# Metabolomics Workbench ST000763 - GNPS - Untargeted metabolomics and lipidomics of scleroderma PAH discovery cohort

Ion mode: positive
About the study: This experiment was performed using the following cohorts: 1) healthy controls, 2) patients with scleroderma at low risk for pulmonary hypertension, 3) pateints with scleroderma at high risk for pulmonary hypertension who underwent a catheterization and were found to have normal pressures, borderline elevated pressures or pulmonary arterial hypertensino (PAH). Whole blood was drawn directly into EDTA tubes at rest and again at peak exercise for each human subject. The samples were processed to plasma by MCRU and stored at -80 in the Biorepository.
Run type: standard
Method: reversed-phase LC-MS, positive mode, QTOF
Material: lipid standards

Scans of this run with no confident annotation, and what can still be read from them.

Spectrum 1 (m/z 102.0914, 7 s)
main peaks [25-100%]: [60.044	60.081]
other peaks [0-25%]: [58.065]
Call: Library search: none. Ranked ion formulas (unconfirmed): C5H12NO+, score 0.65. If C5H12NO+: main product ions: 60.081 C3H10N+, 60.044 C2H6NO+, 58.065 C3H8N+. Precursor loses C2H2O to 60.081, C3H6 to 60.044.

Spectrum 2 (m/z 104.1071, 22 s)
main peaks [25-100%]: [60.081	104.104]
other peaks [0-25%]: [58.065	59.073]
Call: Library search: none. Ranked ion formulas (unconfirmed): C5H14NO+, score 0.71. If C5H14NO+: main product ions: 60.081 C3H10N+, 58.065 C3H8N+. Precursor loses C2H6O to 58.065.

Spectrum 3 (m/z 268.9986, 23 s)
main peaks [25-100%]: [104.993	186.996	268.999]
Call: Reads as salt cluster ion (C6H9O6Na4+).

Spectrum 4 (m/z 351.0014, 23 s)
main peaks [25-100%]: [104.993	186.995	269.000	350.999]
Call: Reads as salt cluster ion (C8H12O8Na5+).

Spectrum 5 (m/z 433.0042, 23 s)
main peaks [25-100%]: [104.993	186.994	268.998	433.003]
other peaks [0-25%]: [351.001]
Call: Reads as salt cluster ion (C10H15O10Na6+).

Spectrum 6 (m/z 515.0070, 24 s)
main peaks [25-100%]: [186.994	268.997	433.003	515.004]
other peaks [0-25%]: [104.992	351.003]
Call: Reads as salt cluster ion (C12H18O12Na7+).

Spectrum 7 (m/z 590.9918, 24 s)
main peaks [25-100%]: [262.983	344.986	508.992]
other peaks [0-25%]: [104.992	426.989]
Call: Reads as inorganic or metal-containing ion.

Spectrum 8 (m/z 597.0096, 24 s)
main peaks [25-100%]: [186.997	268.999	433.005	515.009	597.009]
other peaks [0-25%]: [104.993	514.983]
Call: Reads as salt cluster ion (C14H21O14Na8+).

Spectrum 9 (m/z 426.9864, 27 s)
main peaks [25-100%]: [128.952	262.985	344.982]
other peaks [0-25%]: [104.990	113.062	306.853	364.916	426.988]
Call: Reads as inorganic or metal-containing ion.

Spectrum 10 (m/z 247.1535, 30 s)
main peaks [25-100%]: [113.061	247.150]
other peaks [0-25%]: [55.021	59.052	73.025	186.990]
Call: Ion C12H23O5+, likely [M+H]+ of C12H22O5; structure open. A better scan would help confirm this.
Peak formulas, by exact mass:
  113.061 C6H9O2+

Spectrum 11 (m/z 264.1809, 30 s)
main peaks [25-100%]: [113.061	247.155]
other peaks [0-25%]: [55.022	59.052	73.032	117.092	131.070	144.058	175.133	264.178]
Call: Ion C12H26NO5+, likely [M+NH4]+ of C12H22O5; structure open.
Peak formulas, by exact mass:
  113.061 C6H9O2+
  117.092 C6H13O2+
  131.070 C6H11O3+
  175.133 C9H19O3+
  247.155 C12H23O5+

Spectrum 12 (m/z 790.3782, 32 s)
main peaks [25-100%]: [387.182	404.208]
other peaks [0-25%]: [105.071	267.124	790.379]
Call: Best ion formula, uncertain: C44H56NO12+. Another ion of the same compound would help confirm this.
Peak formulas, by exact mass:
  105.071 C8H9+
  267.124 C14H19O5+
  387.182 C22H27O6+
  404.208 C22H30NO6+
  790.379 precursor

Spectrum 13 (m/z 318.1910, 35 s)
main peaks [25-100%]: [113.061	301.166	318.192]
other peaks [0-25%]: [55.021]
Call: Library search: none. Ranked ion formulas (unconfirmed): C15H28NO6+, score 0.86. If C15H28NO6+: main product ions: 301.166 C15H25O6+, 113.061 C6H9O2+. Precursor loses NH3 to 301.166.

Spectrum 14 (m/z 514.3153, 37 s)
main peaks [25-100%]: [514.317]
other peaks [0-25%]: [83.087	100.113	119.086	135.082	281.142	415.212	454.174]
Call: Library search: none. Ranked ion formulas (unconfirmed): C30H44NO6+, score 0.42. Small ions: 135.082 C9H11O+, 119.086 C9H11+, 100.113 C6H14N+, 83.087 C6H11+.

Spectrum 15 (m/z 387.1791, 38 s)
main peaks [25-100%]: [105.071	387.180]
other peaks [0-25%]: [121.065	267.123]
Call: Ion C22H27O6+, likely [M+H]+ of C22H26O6; structure open.
Peak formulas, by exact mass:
  105.071 C8H9+
  121.065 C8H9O+
  267.123 C14H19O5+
  387.180 precursor
Structure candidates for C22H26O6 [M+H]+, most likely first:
  Cc1ccc(C2OC3COC(c4ccc(C)cc4)OC3C(C(O)CO)O2)cc1: 51%
  Cc1ccc(C2OCC(C3OC(c4ccc(C)cc4)OC3C(O)CO)O2)cc1: 5%
  Cc1ccc(C2OCC(C(O)C(O)C3COC(c4ccc(C)cc4)O3)O2)cc1: 4%
  other: 40%

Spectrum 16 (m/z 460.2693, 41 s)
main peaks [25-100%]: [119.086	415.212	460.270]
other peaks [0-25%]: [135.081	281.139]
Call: Best ion formula, uncertain: C26H38NO6+.
Peak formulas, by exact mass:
  119.086 C9H11+
  135.081 C9H11O+
  281.139 C15H21O5+
  415.212 C24H31O6+
  460.270 precursor

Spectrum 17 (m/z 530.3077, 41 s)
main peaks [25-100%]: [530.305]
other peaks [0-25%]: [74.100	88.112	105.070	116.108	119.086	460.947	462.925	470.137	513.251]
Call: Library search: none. Formula: undetermined. Small ions: 119.086 C9H11+, 116.108 C6H14NO+, 105.070 C8H9+, 88.112 C5H14N+.

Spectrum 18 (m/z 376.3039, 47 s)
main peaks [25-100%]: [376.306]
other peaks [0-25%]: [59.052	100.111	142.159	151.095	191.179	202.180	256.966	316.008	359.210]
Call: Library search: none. Formula: undetermined. Small ions: 142.159 C9H20N+, 100.111 C6H14N+.

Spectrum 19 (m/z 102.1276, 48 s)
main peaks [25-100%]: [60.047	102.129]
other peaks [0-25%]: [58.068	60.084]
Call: Best ion formula, uncertain: C6H16N+.

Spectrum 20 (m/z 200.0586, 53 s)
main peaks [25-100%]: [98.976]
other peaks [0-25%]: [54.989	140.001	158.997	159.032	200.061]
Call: Reads as calcium adduct ion (CaC7H14NO3+).

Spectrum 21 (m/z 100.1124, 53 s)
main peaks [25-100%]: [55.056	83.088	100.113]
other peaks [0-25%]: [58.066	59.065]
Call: Composition C6H14N+; not identified further.

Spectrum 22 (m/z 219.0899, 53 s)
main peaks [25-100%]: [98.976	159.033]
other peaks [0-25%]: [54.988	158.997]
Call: Reads as metal adduct ion.

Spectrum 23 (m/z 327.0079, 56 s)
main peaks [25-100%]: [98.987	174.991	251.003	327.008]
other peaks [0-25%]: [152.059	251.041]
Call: Best ion formula, uncertain: C9H19Cl3O4P+. A better scan would help confirm this.

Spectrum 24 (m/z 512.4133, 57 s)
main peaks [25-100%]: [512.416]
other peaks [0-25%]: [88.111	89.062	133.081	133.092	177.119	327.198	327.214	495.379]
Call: Best ion formula, uncertain: C26H58NO8+. A better scan would help confirm this.

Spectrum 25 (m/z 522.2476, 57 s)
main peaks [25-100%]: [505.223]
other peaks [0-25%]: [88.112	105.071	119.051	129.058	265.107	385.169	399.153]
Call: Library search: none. Formula: undetermined. Precursor loses NH3 to 505.223. Small ions: 88.112 C5H14N+.

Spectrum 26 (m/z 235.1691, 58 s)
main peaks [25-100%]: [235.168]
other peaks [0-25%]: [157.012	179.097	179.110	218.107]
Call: Composition C15H23O2+; not identified further. A better scan would help confirm this.

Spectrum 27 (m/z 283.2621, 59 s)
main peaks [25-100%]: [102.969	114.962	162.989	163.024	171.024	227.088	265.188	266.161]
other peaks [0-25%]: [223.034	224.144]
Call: Best ion formula, uncertain: C18H35O2+. Much of the strong signal is not assigned to this ion.

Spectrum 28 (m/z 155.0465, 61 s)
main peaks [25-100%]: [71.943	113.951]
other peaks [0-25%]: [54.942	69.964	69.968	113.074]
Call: Reads as inorganic or metal-containing ion.

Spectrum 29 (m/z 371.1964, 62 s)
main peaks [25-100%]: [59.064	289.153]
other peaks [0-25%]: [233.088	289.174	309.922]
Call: Best ion formula, uncertain: C21H27N2O4+. A better scan would help confirm this.
Peak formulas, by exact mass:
  289.153 C16H21N2O3+

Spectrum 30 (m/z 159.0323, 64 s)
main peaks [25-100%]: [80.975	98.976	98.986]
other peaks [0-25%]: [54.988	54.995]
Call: Reads as inorganic or metal-containing ion.
